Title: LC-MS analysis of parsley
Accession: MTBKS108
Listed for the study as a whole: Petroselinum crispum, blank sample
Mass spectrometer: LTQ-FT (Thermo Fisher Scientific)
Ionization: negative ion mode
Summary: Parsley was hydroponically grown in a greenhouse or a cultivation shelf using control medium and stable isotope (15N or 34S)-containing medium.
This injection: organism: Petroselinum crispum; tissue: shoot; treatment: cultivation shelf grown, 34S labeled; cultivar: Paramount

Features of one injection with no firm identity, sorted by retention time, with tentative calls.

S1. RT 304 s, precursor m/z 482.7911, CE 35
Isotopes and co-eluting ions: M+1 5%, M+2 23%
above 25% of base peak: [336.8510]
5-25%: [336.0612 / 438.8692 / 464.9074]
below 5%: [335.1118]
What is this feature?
Likely inorganic or metal-containing ion.

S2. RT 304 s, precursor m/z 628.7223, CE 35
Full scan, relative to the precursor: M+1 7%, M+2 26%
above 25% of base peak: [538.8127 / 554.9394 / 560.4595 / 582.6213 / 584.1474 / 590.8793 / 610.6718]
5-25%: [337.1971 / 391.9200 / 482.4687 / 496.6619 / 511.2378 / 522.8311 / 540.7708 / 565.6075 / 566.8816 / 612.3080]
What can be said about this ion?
Likely inorganic or metal-containing ion.

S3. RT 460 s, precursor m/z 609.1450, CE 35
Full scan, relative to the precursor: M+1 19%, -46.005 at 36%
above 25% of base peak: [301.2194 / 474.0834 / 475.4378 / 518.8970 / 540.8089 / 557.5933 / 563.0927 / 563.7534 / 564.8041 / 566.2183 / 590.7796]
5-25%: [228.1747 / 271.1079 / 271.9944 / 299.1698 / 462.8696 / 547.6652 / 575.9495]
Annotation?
Tentative composition C27H29O16-. This scan alone may not settle the call. Some main peaks are unassigned, so the spectrum may be mixed.

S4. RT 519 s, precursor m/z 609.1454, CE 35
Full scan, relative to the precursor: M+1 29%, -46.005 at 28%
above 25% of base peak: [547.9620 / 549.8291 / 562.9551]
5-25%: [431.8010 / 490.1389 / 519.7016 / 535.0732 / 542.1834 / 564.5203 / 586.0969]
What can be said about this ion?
Tentative composition C27H29O16-. Some main peaks are unassigned, so the spectrum may be mixed.

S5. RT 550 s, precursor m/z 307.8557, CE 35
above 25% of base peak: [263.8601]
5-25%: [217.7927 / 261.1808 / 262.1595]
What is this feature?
Likely inorganic or metal-containing ion.

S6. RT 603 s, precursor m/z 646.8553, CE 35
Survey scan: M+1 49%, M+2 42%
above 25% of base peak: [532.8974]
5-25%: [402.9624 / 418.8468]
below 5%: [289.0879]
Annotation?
Likely inorganic or metal-containing ion.

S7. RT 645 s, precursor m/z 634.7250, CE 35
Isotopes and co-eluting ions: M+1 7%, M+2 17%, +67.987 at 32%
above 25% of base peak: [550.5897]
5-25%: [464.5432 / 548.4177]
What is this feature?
Likely inorganic or metal-containing ion.

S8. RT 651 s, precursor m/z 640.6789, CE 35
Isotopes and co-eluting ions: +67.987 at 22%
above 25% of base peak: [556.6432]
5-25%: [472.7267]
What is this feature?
Likely inorganic or metal-containing ion.

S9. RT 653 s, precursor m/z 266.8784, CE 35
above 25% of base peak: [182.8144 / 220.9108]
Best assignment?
Likely inorganic or metal-containing ion.

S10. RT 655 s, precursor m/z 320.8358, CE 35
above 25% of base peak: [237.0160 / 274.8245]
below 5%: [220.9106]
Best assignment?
Likely inorganic or metal-containing ion.

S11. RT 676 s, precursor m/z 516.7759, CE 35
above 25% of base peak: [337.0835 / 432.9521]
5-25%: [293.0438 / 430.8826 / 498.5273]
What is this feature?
Likely inorganic or metal-containing ion. The spectrum may be mixed.

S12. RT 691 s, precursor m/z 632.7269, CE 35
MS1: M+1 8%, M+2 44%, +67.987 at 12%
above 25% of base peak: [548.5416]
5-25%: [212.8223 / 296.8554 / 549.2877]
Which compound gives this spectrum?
Likely inorganic or metal-containing ion.

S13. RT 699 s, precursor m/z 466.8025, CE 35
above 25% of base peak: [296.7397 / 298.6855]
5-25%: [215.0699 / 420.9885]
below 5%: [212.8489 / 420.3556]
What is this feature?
Likely inorganic or metal-containing ion.

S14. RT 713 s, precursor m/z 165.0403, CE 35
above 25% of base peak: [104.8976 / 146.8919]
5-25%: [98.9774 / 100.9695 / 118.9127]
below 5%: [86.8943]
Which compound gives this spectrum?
Tentative composition C5H9O6-. Some main peaks are unassigned, so the spectrum may be mixed. The spectrum may be mixed.

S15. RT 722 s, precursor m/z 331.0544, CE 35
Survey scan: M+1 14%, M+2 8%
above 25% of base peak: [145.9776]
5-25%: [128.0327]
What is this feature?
Likely inorganic or metal-containing ion.

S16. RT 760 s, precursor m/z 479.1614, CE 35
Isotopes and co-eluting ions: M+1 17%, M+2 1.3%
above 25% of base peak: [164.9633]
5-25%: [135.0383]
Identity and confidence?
Candidate ion formulas, none certain: C24H26F3N2O3S- (84% of fragment height). If right, neutral C24H27F3N2O3S, [M-H]-. Assuming C24H26F3N2O3S-: fragment formulas: 164.9633 C5F3OS-, 135.0383 C4H5F2N2O-.

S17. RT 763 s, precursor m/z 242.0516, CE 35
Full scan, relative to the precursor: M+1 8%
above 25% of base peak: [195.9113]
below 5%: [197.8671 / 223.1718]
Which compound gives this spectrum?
Likely inorganic or metal-containing ion.

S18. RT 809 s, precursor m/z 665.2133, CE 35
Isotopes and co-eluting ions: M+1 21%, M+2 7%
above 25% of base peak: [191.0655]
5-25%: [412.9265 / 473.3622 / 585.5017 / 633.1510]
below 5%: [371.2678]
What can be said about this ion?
Candidate ion formulas, none certain: C29H37N4O12S- (55% of fragment height).

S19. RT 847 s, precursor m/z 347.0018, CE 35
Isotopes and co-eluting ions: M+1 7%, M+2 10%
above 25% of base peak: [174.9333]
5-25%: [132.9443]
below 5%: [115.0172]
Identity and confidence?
Likely inorganic or metal-containing ion.

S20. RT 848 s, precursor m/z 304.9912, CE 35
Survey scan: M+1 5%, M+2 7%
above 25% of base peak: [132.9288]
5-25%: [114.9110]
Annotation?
Likely inorganic or metal-containing ion.

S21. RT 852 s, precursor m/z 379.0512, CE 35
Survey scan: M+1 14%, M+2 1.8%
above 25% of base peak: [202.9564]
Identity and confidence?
Likely inorganic or metal-containing ion.

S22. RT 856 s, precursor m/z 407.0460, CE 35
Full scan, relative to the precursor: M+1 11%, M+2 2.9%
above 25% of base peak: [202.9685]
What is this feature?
Likely inorganic or metal-containing ion.
